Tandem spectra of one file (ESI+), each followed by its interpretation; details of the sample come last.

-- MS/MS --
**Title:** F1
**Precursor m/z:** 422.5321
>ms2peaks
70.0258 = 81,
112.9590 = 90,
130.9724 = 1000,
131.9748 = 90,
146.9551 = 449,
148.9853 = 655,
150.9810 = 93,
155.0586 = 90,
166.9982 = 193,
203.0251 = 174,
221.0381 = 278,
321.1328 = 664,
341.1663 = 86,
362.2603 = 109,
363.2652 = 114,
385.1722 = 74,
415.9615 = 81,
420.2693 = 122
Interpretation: Likely inorganic or metal-containing ion. This scan alone may not settle the call. tR 315 s.

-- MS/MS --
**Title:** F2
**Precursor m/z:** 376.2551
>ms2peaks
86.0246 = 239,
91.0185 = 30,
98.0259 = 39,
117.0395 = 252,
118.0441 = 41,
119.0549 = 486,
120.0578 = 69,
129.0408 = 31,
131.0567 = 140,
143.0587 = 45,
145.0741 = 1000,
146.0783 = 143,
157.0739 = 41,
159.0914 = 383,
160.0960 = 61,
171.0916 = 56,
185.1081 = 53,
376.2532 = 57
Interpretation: Low-mass fragments fit 171.0916 C11H11N2+, 159.0914 C10H11N2+. Often a marker: 159.0914 (tryptophan immonium); isomers are possible. Formula: undetermined. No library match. tR 341 s.

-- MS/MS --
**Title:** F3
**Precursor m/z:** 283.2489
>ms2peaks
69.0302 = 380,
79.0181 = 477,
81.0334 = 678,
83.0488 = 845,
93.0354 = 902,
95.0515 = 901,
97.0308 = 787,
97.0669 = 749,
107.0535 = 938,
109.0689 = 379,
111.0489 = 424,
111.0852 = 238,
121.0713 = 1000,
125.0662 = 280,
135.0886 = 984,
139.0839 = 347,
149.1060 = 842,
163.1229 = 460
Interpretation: Low-mass fragments fit 83.0488 C5H7O+, 81.0334 C5H5O+, 79.0181 C5H3O+. Formula: undetermined. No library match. tR 325 s.

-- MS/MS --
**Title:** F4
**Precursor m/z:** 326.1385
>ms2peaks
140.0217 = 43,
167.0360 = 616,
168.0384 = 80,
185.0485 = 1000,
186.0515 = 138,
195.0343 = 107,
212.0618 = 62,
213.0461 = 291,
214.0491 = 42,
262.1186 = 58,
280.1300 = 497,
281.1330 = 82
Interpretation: Ion C19H20NO4+, likely [M+H]+ of C19H19NO4; structure open. tR 277 s.

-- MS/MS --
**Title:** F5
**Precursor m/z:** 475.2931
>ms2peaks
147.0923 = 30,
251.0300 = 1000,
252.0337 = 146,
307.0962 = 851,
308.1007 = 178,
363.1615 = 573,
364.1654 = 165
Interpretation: Tentative composition C26H35N8O+. Another ion of the same compound would help confirm this. Much of the strong signal is not assigned to this ion. tR 342 s.

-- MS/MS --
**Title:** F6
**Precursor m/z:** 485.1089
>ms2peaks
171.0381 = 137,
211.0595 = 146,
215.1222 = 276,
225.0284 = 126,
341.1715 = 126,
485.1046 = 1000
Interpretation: Likely siloxane background ion. This scan alone may not settle the call. tR 349 s.

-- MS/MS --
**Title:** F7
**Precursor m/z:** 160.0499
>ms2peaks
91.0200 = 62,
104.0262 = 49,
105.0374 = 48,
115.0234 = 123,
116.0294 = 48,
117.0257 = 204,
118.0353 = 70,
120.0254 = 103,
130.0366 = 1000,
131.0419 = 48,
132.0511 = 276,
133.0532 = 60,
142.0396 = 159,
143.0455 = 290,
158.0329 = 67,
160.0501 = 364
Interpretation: Precursor loses H2O to 142.0396. Low-mass fragments fit 143.0455 C5H7N2O3+. Formula: undetermined. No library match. tR 315 s.

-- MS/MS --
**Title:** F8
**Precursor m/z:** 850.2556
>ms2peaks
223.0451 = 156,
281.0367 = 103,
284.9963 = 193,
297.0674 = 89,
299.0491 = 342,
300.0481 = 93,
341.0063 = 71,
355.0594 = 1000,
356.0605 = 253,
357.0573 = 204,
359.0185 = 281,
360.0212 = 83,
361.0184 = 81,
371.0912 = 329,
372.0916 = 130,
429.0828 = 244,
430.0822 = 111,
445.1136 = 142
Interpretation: Tentative composition C42H44NO18+. Another ion of the same compound would help confirm this. tR 458 s.
Peak assignments: m/z 223.0451 C7H11O8+; m/z 284.9963 C6H7NO12+•; m/z 361.0184 C16H9O10+; m/z 371.0912 C23H15O5+; m/z 372.0916 C15H18NO10+; m/z 429.0828 C21H17O10+; m/z 430.0822 C13H20NO15+; m/z 445.1136 C22H21O10+

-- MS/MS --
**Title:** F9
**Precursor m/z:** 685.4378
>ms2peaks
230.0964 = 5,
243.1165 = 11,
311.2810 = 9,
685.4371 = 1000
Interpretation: Tentative composition C37H67O7P2+. This scan alone may not settle the call. tR 438 s.

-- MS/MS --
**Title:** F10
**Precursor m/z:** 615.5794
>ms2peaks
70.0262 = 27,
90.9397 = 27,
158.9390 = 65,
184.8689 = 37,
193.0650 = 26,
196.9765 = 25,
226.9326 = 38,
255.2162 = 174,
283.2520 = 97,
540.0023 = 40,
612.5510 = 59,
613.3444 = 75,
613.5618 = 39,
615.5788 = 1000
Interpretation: Likely inorganic or metal-containing ion. This scan alone may not settle the call. tR 543 s.

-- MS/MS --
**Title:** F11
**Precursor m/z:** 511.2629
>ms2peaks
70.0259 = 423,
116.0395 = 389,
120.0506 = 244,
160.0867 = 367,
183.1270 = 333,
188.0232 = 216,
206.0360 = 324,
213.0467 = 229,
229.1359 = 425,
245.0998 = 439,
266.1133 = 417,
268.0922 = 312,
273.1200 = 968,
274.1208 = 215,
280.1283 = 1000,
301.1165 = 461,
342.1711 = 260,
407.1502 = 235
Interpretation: Low-mass fragments fit 160.0867 C9H10N3+. Formula: undetermined. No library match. tR 240 s.

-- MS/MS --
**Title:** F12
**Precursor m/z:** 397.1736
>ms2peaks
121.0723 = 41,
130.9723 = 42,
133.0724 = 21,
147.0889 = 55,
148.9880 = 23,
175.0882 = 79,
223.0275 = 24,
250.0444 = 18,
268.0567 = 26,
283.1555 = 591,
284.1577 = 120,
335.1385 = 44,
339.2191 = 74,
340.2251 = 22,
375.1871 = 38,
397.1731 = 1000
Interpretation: Tentative composition C20H26N2NaO5+. This scan alone may not settle the call. tR 277 s.

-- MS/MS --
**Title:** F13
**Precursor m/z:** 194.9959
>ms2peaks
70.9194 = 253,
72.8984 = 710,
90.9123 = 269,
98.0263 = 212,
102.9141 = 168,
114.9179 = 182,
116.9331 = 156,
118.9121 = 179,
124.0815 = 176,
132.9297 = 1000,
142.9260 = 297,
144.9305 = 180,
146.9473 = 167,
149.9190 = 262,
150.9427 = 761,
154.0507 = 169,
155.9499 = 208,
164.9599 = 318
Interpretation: Likely inorganic or metal-containing ion. tR 572 s.

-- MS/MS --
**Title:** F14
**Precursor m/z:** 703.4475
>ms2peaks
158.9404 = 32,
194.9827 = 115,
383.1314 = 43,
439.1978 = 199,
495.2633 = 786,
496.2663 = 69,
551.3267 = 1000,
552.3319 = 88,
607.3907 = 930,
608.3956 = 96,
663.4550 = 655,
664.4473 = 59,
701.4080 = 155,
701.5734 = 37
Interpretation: Tentative composition C42H65NaO5P+. tR 511 s.
Peak assignments: m/z 194.9827 C6H5NaO4P+; m/z 495.2633 C28H41NaO4P+; m/z 663.4550 C42H64O4P+ loss of HNaO

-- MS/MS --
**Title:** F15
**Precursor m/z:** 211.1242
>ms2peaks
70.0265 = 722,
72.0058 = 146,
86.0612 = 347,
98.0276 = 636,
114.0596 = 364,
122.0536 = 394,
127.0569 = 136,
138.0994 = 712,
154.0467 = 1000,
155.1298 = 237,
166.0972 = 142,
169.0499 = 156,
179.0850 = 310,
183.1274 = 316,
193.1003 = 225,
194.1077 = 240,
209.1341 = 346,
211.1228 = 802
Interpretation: Formula: undetermined. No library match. tR 259 s.

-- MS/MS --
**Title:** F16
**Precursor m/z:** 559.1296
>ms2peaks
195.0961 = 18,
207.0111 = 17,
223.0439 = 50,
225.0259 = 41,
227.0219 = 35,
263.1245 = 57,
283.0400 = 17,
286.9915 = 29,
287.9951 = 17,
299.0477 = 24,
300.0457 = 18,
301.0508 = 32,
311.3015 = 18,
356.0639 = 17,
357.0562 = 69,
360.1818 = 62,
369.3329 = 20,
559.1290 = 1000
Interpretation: Tentative composition C26H25ClN6NaO3S+. This scan alone may not settle the call. tR 372 s.
Possible structures for C26H25ClN6O3S [M+Na]+ (probability): 8% N#CCCN(C1CCCC1)S(=O)(=O)c1ccc(Nc2ncc3c(n2)-c2ccc(Cl)cc2NC(=O)C3)cc1; 3% [C-]#[N+]CCN(C1CCCC1)S(=O)(=O)c1ccc(Nc2ncc3c(n2)-c2ccc(Cl)cc2NC(=O)C3)cc1; 89% not listed
Peak assignments: m/z 360.1818 C21H22N5O+; m/z 559.1290 C26H25ClN6NaO3S+ precursor

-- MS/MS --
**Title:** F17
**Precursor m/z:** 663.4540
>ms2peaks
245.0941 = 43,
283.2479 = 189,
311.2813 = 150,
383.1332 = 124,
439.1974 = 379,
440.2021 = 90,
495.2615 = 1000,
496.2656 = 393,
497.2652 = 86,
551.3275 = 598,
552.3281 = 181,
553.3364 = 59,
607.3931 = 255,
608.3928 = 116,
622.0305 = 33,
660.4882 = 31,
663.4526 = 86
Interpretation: Composition C42H64O4P+; not identified further. This scan alone may not settle the call. tR 424 s.

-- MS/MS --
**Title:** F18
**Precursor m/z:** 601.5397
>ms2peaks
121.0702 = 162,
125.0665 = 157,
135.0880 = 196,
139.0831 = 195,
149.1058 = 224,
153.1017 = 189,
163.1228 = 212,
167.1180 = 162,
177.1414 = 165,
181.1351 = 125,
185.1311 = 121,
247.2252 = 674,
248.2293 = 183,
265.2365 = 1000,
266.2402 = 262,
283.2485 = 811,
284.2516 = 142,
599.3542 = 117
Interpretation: Low-mass fragments fit 167.1180 C9H15N2O+, 163.1228 C10H15N2+. Formula: undetermined. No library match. tR 326 s.

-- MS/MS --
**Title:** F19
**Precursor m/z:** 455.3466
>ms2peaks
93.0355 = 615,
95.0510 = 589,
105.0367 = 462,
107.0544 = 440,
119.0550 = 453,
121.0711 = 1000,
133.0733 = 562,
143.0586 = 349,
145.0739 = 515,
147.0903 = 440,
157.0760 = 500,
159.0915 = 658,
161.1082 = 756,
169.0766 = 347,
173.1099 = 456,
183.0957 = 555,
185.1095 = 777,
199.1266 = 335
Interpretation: Low-mass fragments fit 169.0766 C11H9N2+, 159.0915 C10H11N2+, 157.0760 C10H9N2+. Often a marker: 159.0915 (tryptophan immonium); isomers are possible. Formula: undetermined. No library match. tR 362 s.

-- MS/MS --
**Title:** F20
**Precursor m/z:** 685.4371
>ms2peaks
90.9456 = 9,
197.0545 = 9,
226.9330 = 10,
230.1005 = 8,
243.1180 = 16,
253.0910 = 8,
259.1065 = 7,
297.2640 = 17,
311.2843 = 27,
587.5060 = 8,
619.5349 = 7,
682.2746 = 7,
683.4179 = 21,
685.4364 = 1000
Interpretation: Composition C42H63NaO4P+; not identified further. Another ion of the same compound would help confirm this. tR 495 s.

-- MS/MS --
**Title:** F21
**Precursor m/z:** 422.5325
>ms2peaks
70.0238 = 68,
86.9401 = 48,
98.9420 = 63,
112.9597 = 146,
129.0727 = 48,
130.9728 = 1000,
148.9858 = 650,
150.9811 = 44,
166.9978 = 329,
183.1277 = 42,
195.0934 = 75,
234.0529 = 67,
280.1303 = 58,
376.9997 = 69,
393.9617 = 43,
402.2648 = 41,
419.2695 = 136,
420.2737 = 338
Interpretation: Likely inorganic or metal-containing ion. tR 287 s.

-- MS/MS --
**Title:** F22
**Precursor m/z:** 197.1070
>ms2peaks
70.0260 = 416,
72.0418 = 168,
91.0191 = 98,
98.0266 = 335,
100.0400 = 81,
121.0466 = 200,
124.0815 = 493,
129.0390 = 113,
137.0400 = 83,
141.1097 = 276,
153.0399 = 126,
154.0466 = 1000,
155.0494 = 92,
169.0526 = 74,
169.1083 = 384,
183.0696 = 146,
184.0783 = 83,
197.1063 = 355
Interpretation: Formula: undetermined. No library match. tR 235 s.

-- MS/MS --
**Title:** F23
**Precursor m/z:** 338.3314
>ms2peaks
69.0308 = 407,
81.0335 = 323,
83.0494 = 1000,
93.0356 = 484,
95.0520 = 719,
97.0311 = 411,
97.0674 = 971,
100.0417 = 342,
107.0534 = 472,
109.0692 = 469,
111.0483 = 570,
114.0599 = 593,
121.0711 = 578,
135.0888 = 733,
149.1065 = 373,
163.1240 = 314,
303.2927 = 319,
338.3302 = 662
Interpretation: Precursor loses H2O + NH3 to 303.2927. Low-mass fragments fit 83.0494 C5H7O+, 81.0335 C5H5O+. Formula: undetermined. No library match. tR 407 s.

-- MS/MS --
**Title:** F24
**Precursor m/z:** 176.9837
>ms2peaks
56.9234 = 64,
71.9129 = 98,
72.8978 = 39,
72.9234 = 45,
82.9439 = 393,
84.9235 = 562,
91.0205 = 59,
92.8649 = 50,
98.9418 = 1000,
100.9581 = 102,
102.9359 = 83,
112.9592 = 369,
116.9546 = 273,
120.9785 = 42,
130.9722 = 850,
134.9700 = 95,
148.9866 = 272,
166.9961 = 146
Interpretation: Likely inorganic or metal-containing ion. tR 572 s.

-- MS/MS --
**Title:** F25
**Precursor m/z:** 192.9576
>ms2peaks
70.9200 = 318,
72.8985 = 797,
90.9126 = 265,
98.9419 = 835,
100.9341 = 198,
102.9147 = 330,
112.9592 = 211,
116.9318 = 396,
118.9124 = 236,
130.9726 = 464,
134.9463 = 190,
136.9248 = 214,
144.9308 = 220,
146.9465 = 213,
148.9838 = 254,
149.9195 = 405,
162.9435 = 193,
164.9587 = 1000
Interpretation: Likely inorganic or metal-containing ion. tR 570 s.

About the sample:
Species: Staphylococcus sp.
Instrument: impact HD
Setting: human skin isolate
Medium: TSB
Extract: SPE HLB, 100% MeOH elution
Material: culture extract of skin isolate
Project: Human Skin Microbiome Isolates
